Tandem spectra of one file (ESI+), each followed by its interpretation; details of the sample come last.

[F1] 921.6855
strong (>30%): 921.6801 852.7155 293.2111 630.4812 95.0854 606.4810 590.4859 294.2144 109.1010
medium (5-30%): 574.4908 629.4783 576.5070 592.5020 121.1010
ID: Small ions: 109.1010 C8H13+, 95.0854 C7H11+. Formula: undetermined. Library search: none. The spectrum may be mixed. It comes off at 7.8 min. CE 35.

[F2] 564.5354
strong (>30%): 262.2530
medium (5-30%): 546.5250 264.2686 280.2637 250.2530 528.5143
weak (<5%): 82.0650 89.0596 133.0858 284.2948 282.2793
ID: A weak lead: Cer 36:2;O2, C36H69NO3, [M+H]+. Estimated probability 0.64. It comes off at 7.8 min. CE 35.
Peaks: m/z 250.2530 C17H32N+; m/z 262.2530 C18H32N+; m/z 264.2686 C18H34N+; m/z 280.2637 C18H34NO+; m/z 528.5143 C36H66NO+ loss of 2 H2O; m/z 546.5250 C36H68NO2+ loss of H2O

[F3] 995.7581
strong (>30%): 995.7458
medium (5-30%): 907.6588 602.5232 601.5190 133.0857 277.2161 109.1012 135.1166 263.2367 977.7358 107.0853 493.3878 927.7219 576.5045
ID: Small ions: 135.1166 C10H15+, 109.1012 C8H13+, 107.0853 C8H11+. Formula: undetermined. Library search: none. It comes off at 7.8 min. CE 35.

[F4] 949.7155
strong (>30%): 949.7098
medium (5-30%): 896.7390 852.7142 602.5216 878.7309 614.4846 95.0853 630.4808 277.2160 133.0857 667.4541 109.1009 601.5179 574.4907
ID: Best ion formula, uncertain: C57H98NaO9+. This ion alone may not settle the call. Estimated probability 0.70. The spectrum may be mixed. It comes off at 7.8 min. CE 35.
Peaks: m/z 95.0853 C7H11+; m/z 109.1009 C8H13+; m/z 277.2160 C18H29O2+; m/z 614.4846 C37H67NaO5+•; m/z 630.4808 C37H67NaO6+•; m/z 949.7098 precursor

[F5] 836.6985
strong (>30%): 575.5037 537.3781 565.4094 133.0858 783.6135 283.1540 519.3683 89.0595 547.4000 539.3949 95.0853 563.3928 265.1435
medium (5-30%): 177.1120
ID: Best ion formula, uncertain: C50H94NO8+. The spectrum may be mixed. It comes off at 7.8 min. CE 35.
Peaks: m/z 95.0853 C7H11+; m/z 265.1435 C15H21O4+; m/z 283.1540 C15H23O5+; m/z 537.3781 C31H53O7+; m/z 539.3949 C31H55O7+; m/z 565.4094 C33H57O7+; m/z 575.5037 C37H67O4+

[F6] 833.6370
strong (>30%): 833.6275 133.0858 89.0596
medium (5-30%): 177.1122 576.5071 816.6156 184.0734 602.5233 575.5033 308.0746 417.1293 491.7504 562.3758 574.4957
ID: [M+NH4]+ of C42H86O14; a weak lead is CCCCCCCCCCCCCCCCOCCOCCOCCOCCOCCOCCOCCOCCOCCOCCOCCOCCOCCO or something close to it. What was isolated is the M+1 isotope of that ion. Estimated probability 0.51. It comes off at 7.8 min. CE 35.

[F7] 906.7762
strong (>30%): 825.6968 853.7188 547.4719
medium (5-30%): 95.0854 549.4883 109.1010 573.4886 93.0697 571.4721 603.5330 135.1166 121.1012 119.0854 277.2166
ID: Best ion formula, uncertain: C55H104NO8+. The spectrum may be mixed. It comes off at 7.9 min. CE 35.
Peaks: m/z 93.0697 C7H9+; m/z 95.0854 C7H11+; m/z 109.1010 C8H13+; m/z 119.0854 C9H11+; m/z 135.1166 C10H15+; m/z 277.2166 C18H29O2+; m/z 547.4719 C35H63O4+; m/z 549.4883 C35H65O4+; m/z 573.4886 C37H65O4+; m/z 603.5330 C39H71O4+; m/z 825.6968 C53H93O6+ loss of C2H11NO2

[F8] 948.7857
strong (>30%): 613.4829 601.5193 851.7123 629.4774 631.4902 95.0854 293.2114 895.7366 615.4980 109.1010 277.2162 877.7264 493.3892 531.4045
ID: Small ions: 109.1010 C8H13+, 95.0854 C7H11+. Formula: undetermined. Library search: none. It comes off at 7.9 min. CE 35.

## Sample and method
Source: Homo sapiens
Mass spectrometer: Obitrap ID-X Tribrid
Study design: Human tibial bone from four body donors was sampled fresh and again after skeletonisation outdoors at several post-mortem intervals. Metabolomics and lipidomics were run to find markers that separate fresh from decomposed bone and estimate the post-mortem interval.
This injection: material: tibial bone; decomposition stage: Fresh; method: reversed-phase C18, positive ESI, lipidomics; clinical group: deceased body donor; time: 2-10 days (fresh, pre-placement)
Data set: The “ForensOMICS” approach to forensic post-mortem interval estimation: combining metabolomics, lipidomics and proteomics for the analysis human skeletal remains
